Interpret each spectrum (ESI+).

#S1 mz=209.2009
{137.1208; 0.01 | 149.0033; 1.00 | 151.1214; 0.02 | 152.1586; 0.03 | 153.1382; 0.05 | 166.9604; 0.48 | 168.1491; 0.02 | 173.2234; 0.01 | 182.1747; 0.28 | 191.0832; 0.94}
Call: Best ion formula, uncertain: C13H25N2+. A better scan would help confirm this. Much of the strong signal is not assigned to this ion. RT 28.7 min.

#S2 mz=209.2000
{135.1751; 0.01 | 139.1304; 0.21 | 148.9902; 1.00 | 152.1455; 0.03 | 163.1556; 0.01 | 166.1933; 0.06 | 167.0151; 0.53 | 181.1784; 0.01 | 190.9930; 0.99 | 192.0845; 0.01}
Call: Best ion formula, uncertain: C13H25N2+. A better scan would help confirm this. Much of the strong signal is not assigned to this ion. RT 29.7 min.

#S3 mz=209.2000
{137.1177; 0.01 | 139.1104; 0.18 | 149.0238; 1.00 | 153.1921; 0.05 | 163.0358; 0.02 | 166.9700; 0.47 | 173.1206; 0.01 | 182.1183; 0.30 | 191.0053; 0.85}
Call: Ion formula C13H25N2+; adduct and structure open. A better scan would help confirm this. Much of the strong signal is not assigned to this ion. RT 29.2 min.

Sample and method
MS platform: LTQ Velos ETD
Study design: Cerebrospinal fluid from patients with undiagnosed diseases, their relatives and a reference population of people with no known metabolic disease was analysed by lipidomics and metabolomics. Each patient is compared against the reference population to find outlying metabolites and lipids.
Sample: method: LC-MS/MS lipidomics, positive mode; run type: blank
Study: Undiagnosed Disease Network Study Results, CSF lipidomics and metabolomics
